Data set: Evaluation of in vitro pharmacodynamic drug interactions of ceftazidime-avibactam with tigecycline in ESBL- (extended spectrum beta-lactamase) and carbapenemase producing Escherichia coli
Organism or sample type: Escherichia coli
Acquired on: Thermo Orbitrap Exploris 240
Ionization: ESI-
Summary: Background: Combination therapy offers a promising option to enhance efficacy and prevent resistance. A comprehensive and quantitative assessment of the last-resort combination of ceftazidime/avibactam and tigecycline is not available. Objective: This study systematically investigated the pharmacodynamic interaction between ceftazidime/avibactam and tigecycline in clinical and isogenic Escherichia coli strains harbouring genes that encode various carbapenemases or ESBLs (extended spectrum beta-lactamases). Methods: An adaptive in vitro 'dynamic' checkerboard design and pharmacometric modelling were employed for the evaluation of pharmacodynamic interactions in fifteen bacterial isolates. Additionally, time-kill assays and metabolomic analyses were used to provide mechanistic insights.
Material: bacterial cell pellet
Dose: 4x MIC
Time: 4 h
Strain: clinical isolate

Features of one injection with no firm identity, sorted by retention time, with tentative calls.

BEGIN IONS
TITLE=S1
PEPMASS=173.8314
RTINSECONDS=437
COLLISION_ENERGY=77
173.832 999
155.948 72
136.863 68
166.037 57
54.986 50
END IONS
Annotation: Likely inorganic or metal-containing ion.

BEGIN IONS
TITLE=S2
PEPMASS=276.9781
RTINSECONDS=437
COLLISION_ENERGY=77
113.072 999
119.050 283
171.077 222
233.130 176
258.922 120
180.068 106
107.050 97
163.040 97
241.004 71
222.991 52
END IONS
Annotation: Likely inorganic or metal-containing ion. A better scan would help confirm this. The spectrum may be mixed.

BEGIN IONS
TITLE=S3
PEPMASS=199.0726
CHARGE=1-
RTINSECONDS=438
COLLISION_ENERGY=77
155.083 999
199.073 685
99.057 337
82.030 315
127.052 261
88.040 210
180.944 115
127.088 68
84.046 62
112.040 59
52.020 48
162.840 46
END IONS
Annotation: Likely 2-[[(2S)-5-oxopyrrolidine-2-carbonyl]amino]propanoic acid, CC(NC(=O)C1CCC(=O)N1)C(=O)O or a close isomer (C8H12N2O4, [M-H]-). Likely class: Carboxylic acids and derivatives.
Candidates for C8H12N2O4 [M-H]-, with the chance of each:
- 2-[[(2S)-5-oxopyrrolidine-2-carbonyl]amino]propanoic acid, CC(NC(=O)C1CCC(=O)N1)C(=O)O: 0.72
- CC(NC1=NC(C(=O)O)CC1)C(=O)O: 0.03
- other: 0.25
Fragment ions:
- 52.020: C3H2N-
- 82.030: C4H4NO-
- 84.046: C4H6NO-
- 88.040: C3H6NO2-
- 99.057: C4H7N2O-
- 112.040: C5H6NO2-
- 127.052: C5H7N2O2-
- 127.088: C6H11N2O-
- 155.083: C7H11N2O2-
- 199.073: precursor

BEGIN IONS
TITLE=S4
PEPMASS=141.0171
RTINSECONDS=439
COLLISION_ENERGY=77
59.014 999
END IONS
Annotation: Likely salt cluster ion: C4H6O4Na-. A better scan would help confirm this.

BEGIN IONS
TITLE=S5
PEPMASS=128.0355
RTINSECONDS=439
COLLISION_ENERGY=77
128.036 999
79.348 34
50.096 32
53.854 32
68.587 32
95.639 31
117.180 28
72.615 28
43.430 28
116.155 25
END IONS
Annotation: Ion formula C5H6NO3-; adduct and structure open. A better scan would help confirm this.

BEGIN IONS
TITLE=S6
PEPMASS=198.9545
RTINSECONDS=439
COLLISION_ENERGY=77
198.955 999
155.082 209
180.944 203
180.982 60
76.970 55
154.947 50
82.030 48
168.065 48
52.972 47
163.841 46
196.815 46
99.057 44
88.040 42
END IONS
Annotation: Likely inorganic or metal-containing ion. A better scan would help confirm this.

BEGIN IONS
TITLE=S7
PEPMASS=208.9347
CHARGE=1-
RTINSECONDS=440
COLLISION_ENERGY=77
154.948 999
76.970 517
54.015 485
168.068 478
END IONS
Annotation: Likely inorganic or metal-containing ion. A better scan would help confirm this.

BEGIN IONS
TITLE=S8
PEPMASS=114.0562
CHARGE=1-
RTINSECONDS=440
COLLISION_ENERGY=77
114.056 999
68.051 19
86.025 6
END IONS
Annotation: Ion formula C5H8NO2-; adduct and structure open.
Fragment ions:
- 68.051: C4H6N-
- 86.025: C3H4NO2-
- 114.056: precursor

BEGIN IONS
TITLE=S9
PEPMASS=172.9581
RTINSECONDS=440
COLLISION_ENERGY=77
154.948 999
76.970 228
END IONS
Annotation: Likely inorganic or metal-containing ion. A better scan would help confirm this. The spectrum may be mixed.

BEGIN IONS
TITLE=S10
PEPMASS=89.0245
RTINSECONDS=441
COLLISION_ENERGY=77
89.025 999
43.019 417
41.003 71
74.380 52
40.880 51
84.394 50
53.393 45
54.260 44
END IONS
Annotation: Ion formula C3H5O3-; adduct and structure open.
Fragment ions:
- 41.003: C2HO-
- 43.019: C2H3O-
- 89.025: precursor

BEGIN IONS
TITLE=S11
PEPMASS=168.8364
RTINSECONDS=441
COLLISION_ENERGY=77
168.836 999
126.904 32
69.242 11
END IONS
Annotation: Likely inorganic or metal-containing ion. A better scan would help confirm this.

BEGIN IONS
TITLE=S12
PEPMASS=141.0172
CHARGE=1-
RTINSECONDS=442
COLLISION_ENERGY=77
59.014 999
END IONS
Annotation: Likely salt cluster ion: C4H6O4Na-. A better scan would help confirm this.

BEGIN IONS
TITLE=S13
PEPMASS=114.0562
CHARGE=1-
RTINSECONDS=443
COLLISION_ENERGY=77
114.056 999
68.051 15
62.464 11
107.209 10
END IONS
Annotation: Ion formula C5H8NO2-; adduct and structure open. A better scan would help confirm this.

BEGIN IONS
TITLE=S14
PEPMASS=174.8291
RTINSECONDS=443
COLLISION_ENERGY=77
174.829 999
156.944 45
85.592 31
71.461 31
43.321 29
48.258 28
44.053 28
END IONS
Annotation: Likely inorganic or metal-containing ion. A better scan would help confirm this.

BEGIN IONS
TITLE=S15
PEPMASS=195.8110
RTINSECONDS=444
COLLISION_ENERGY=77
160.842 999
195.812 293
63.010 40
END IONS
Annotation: Likely inorganic or metal-containing ion. A better scan would help confirm this.
